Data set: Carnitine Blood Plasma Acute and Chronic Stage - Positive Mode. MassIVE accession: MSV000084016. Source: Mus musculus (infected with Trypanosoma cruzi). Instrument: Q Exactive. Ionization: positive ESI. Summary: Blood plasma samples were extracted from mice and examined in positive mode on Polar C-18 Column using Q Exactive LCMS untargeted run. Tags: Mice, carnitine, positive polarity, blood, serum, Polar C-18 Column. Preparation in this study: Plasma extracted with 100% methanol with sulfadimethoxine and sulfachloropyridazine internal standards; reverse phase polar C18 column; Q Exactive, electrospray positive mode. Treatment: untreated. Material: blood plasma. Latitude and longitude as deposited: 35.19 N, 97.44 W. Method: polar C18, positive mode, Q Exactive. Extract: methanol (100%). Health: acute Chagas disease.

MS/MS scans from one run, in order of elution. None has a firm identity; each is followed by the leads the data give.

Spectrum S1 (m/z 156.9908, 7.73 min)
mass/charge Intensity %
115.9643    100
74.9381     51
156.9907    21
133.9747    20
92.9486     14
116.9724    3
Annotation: Reads as inorganic or metal-containing ion.

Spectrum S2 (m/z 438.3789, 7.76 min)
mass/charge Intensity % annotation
239.1486    100         C10H23O6+ (loss of C13H29N)
89.0601     88
133.0859    48
70.0380     9
151.0964    5           C6H15O4+
177.1124    5
195.1223    4           C8H19O5+
Annotation: Likely formula C23H48O6 ([M+NH4]+, ion C23H52NO6+). Class: Organooxygen compounds.
Ranked candidates for C23H48O6 [M+NH4]+: 2-[2-[2-[2-(2-tridecoxyethoxy)ethoxy]ethoxy]ethoxy]ethanol, CCCCCCCCCCCCCOCCOCCOCCOCCOCCO, p=0.20 | CCCCCCCCCCCC(C)OCCOCCOCCOCCOCCO (in silico), p=0.11 | other, p=0.69

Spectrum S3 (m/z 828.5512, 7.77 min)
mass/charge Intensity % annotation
86.0969     100         C5H12N+
645.4846    80
146.9818    67          C2H5NaO4P+
769.4770    36          C43H71NaO8P+ (loss of C3H9N)
71.0736     20
91.0547     19          C7H7+
828.5490    18          C46H80NNaO8P+ (precursor)
67.0549     15          C5H7+
184.0734    14
95.0859     13          C7H11+
79.0548     13          C6H7+
81.0705     11          C6H9+
93.0703     10          C7H9+
71.0862     9           C5H11+
124.9998    7
85.1017     6           C6H13+
117.0700    6           C9H9+
623.5016    6
119.0858    6           C9H11+
105.0703    6           C8H9+
131.0854    5           C10H11+
109.1016    5           C8H13+
95.0497     4           C6H7O+
69.0707     4           C5H9+
145.1013    4
Annotation: Likely formula C46H80NO8P ([M+Na]+, ion C46H80NNaO8P+).

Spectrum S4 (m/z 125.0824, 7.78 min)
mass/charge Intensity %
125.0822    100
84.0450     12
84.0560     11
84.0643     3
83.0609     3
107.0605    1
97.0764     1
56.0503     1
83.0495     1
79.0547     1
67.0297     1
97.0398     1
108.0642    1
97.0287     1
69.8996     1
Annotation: By mass alone: 97.0764 C5H9N2+, 84.0560 C3H6N3+, 84.0450 C4H6NO+, 83.0609 C4H7N2+, 83.0495 C5H7O+, 79.0547 C6H7+, 67.0297 C3H3N2+, 56.0503 C3H6N+.

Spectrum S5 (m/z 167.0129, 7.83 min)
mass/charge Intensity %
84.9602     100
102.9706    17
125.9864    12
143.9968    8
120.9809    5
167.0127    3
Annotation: Reads as inorganic or metal-containing ion.

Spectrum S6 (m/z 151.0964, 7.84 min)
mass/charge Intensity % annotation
89.0601     100         C4H9O2+ (*CCOCCO)
128.0194    26
95.0858     21
123.0807    17
151.0975    15          C6H15O4+ (precursor)
93.0702     15
105.0702    14
100.0246    9
81.0703     9
67.0549     8           C5H7+ (loss of CH8O4)
68.9433     8
109.0764    7
68.9355     7
68.0501     7
110.0603    6
111.0794    6
107.0859    6
133.1012    6
105.0035    5
82.0139     5
95.0494     5
123.0925    5
95.0605     5
110.0718    5
86.9931     4
109.1010    4
134.0712    4
93.0451     4
Annotation: [M+H]+ of C6H14O4, probably Triethylene glycol, OCCOCCOCCO.
Ranked candidates for C6H14O4 [M+H]+: Triethylene glycol, OCCOCCOCCO, p=0.76 | other, p=0.24

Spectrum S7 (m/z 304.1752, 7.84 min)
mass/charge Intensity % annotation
113.0600    100         C6H9O2+ (*CCOC(=O)C(=C)C)
69.0341     11          C4H5O+ (*C(=O)C(=C)C)
91.0546     10          C7H7+
Annotation: [M+NH4]+ of C14H22O6, probably C=C(C)C(=O)OCCOCCOCCOC(=O)C(=C)C. Class: Carboxylic acids and derivatives.
Ranked candidates for C14H22O6 [M+NH4]+: C=C(C)C(=O)OCCOCCOCCOC(=O)C(=C)C, p=0.75 | other, p=0.25

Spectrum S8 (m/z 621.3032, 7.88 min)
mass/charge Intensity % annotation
361.2733    100         C23H37O3+
98.9845     78          H4O4P+
91.0548     53          C7H7+
67.0549     44          C5H7+
269.2263    41          C20H29+
79.0547     38          C6H7+
155.0101    36          C3H8O5P+
105.0703    33          C8H9+
81.0705     30          C6H9+
119.0856    29          C9H11+
93.0705     28          C7H9+
95.0861     26          C7H11+
287.2365    24          C20H31O+
69.0704     22          C5H9+
131.0856    22          C10H11+
133.1012    18          C10H13+
203.1792    14          C15H23+
121.1013    14          C9H13+
117.0700    13          C9H9+
107.0859    8           C8H11+
145.1016    8           C11H13+
81.0340     7           C5H5O+
109.0289    7           C6H5O2+
171.1168    7           C13H15+
129.0544    7           C6H9O3+
55.0550     7           C4H7+
261.0360    7
157.1018    7           C12H13+
Annotation: A weak lead: LPI 20:4, C29H49O12P, [M+H]+.

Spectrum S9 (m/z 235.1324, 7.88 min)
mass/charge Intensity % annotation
57.0707     100         C4H9+ (loss of C10H10O3)
179.1070    45          C11H15O2+ (loss of C3H4O)
235.1325    15          C14H19O3+ (precursor)
58.9610     13
166.0972    12
117.0698    11          C9H9+ (loss of C5H10O3)
217.1956    11
103.1320    11
Annotation: Best ion formula, uncertain: C14H19O3+. A better scan would help confirm this.

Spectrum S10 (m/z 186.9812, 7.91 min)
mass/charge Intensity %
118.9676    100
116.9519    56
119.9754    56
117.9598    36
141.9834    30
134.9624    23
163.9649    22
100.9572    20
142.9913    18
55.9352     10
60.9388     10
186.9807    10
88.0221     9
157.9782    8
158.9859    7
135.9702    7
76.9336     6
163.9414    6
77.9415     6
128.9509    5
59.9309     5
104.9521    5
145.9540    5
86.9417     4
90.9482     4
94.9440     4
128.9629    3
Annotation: Reads as inorganic or metal-containing ion.

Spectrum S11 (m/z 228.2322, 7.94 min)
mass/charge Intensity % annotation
228.2320    100         C14H30NO+ (precursor)
60.0451     26          C2H6NO+ (loss of C12H24)
95.0859     14          C7H11+ (loss of C7H19NO)
57.0706     11          C4H9+ (loss of C10H21NO)
81.0704     8           C6H9+ (loss of C8H21NO)
67.0549     8           C5H7+ (loss of C9H23NO)
109.1014    7           C8H13+ (loss of C6H17NO)
175.1480    7
163.9648    7
118.9676    7
83.0860     5           C6H11+ (loss of C8H19NO)
186.9563    5
119.9754    5
116.9518    5
55.0550     5           C4H7+ (loss of C10H23NO)
163.9405    5
186.9809    5
71.0861     4           C5H11+ (loss of C9H19NO)
193.1586    4
69.0705     3           C5H9+ (loss of C9H21NO)
128.9507    3
97.1015     3           C7H13+ (loss of C7H17NO)
117.9599    3
55.9352     3
141.9832    2
142.9912    2
211.1700    2
85.1015     2           C6H13+ (loss of C8H17NO)
Annotation: Likely formula C14H29NO ([M+H]+, ion C14H30NO+).
Ranked candidates for C14H29NO [M+H]+: N-dodecylacetamide, CCCCCCCCCCCCNC(C)=O, p=0.47 | other, p=0.53

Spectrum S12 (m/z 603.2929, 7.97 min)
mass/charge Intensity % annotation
98.9845     100         H4O4P+
155.0104    87          C3H8O5P+
287.2369    61          C20H31O+
269.2262    60          C20H29+
91.0546     50          C7H7+
105.0703    44          C8H9+
361.2736    37          C23H37O3+
133.1013    32          C10H13+
67.0549     31          C5H7+
81.0704     31          C6H9+
95.0860     27          C7H11+
93.0704     26          C7H9+
119.0858    25          C9H11+
79.0547     22          C6H7+
157.1018    19          C12H13+
203.1794    19          C15H23+
171.1164    17          C13H15+
121.1015    17          C9H13+
145.1013    17          C11H13+
147.1169    16          C11H15+
131.0857    16          C10H11+
185.1331    15          C14H17+
117.0702    15          C9H9+
129.0701    14          C10H9+
143.0860    14          C11H11+
317.0618    13
189.1633    13          C14H21+
81.0341     12          C5H5O+
Annotation: Best ion formula, uncertain: C29H48O11P+.

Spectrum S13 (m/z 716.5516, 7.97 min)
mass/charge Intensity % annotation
89.0602     100         C4H9O2+
133.0860    69          C6H13O3+
177.1120    29          C8H17O4+
503.3056    23          C22H47O12+
184.0733    19          C9H12O4+•
87.0444     10          C4H7O2+
86.0969     7
221.1397    5           C10H21O5+
Annotation: Likely formula C36H74O12 ([M+NH4]+, ion C36H78NO12+). Class: Organooxygen compounds.
Ranked candidates for C36H74O12 [M+NH4]+: CCCCCCCCCCCCCCOCCOCCOCCOCCOCCOCCOCCOCCOCCOCCOCCO, p=0.46 | other, p=0.54

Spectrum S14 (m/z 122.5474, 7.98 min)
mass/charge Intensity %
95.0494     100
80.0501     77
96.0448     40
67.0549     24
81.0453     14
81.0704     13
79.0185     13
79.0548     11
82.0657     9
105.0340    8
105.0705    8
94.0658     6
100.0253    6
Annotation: Unassigned.

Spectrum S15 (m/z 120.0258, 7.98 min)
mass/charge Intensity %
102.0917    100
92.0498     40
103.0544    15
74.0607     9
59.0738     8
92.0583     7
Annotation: Unknown.

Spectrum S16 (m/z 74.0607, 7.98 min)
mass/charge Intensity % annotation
74.0606     100         C3H8NO+ (precursor)
56.0502     15          C3H6N+ (loss of H2O)
57.0342     6           C3H5O+ (loss of NH3)
57.0706     1
Annotation: Best ion formula, uncertain: C3H8NO+.
Ranked candidates for C3H7NO [M+H]+: 2-aminoprop-2-en-1-ol, C=C(N)CO, p=0.15 | N-Methylacetamide, CNC(C)=O, p=0.11 | Propanamide, CCC(N)=O, p=0.09 | 3-aminoprop-2-en-1-ol, NC=CCO, p=0.08 | Aminoacetone, CC(=O)CN, p=0.07 | other, p=0.50

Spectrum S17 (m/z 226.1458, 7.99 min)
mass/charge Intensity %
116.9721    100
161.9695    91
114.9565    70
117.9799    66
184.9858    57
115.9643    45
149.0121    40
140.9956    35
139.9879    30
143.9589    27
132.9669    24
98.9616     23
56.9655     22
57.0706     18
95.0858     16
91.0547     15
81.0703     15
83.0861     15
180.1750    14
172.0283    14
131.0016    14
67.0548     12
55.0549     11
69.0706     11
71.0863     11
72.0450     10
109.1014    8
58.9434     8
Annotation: By mass alone: 109.1014 C8H13+, 95.0858 C7H11+, 91.0547 C7H7+, 83.0861 C6H11+, 81.0703 C6H9+, 72.0450 C3H6NO+, 71.0863 C5H11+, 69.0706 C5H9+, 67.0548 C5H7+, 57.0706 C4H9+, 55.0549 C4H7+.

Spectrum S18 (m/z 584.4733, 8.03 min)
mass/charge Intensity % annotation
89.0602     100         C4H9O2+
133.0860    64          C6H13O3+
371.2269    58
177.1121    26          C8H17O4+
87.0445     7           C4H7O2+
283.1749    4           C12H27O7+
86.0969     4
57.0706     4           C4H9+
130.0863    4
327.2002    4
Annotation: Tentatively CCCCCCCCCCCCCCOCCOCCOCCOCCOCCOCCOCCOCCO or a related isomer (C30H62O9, [M+NH4]+).
Ranked candidates for C30H62O9 [M+NH4]+: CCCCCCCCCCCCCCOCCOCCOCCOCCOCCOCCOCCOCCO, p=0.59 | other, p=0.41

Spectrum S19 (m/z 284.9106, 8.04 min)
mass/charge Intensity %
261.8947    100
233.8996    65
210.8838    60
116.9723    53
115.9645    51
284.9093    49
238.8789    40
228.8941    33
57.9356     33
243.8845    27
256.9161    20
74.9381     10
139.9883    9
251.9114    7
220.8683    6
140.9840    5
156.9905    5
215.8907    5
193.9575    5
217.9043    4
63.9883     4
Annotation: Reads as inorganic or metal-containing ion.
